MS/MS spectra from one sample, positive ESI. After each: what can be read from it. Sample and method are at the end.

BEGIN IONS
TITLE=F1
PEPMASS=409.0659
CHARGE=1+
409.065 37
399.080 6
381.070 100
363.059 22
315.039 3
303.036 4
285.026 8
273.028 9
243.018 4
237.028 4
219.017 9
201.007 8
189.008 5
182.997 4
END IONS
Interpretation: Losses from the precursor: CO to 381.070, CH2O2 to 363.059. No formula scored well. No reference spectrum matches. tR 1.9 min.

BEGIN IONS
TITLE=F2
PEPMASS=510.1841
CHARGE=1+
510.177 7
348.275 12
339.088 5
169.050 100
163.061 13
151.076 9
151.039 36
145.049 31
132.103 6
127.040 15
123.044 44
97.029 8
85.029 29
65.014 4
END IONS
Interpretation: [M+NH4]+ of C20H28O14; a weak lead is COc1cc(C(=O)OC2OC(CO)C(O)C(O)C2O)ccc1OC1OC(CO)C(O)C(O)C1O or something close to it. (p = 0.51). tR 1.9 min.

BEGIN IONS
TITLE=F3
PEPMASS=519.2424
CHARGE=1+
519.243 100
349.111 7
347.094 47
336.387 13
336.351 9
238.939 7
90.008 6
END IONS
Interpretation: Best ion formula, uncertain: C22H40NaO12+. (p = 0.71). tR 3.5 min.
Possible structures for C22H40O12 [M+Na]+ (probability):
CCCCCCCCCC(=O)OC1(C2(CO)OC(CO)C(O)C2O)OC(CO)C(O)C(O)C1O (15%)
CCCCCCCCCC(=O)OC1OC(COC2OC(CO)C(O)C(O)C2O)C(O)C(O)C1O (4%)
other (81%)

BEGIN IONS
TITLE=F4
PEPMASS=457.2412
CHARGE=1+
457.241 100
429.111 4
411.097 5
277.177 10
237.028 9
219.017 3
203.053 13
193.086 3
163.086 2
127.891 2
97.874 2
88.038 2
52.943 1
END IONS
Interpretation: Losses from the precursor: C6H12O6 to 277.177. Best ion formula, uncertain: C21H38NaO9+. Another ion of the same compound would help confirm this. tR 3.6 min.

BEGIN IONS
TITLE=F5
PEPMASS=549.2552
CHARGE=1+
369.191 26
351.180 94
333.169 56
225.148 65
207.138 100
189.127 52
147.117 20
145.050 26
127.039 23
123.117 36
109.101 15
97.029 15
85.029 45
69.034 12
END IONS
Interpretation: Losses from the precursor: C6H12O6 to 369.191, C12H20O10 to 225.148. Ion C25H41O13+, likely [M+H]+ of C25H40O13; structure open. (p = 0.72). tR 3.6 min.

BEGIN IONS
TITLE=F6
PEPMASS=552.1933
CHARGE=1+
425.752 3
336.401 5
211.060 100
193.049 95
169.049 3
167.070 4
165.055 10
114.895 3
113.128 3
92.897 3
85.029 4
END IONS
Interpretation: Ion C22H34NO15+, likely [M+NH4]+ of C22H30O15; structure open. (p = 0.83). tR 3.7 min.

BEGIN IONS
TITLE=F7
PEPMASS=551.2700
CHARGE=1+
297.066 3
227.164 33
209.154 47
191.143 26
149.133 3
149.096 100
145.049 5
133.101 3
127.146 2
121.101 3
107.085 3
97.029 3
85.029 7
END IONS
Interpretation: Losses from the precursor: C12H20O10 to 227.164. Best ion formula, uncertain: C25H43O13+. A better scan would help confirm this. (p = 0.85). tR 3.8 min.

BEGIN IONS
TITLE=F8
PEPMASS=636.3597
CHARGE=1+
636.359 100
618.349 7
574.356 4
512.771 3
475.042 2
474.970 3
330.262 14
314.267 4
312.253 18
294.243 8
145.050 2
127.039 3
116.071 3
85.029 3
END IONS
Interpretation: Losses from the precursor: H2O to 618.349, C12H20O10 to 312.253. A weak lead: Hex2Cer 18:2;O2, C30H53NO13, [M+H]+. (p = 0.62). tR 4.2 min.

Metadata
Organism or sample type: Agave tequilana
Acquired on: Orbitrap Fusion
Study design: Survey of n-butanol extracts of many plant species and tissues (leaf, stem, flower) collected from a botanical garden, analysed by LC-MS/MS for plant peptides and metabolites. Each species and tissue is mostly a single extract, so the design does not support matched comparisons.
Setting: botanical garden, adult live plants
Material: leaf
Study: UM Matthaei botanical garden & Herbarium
Tags: Plant peptides
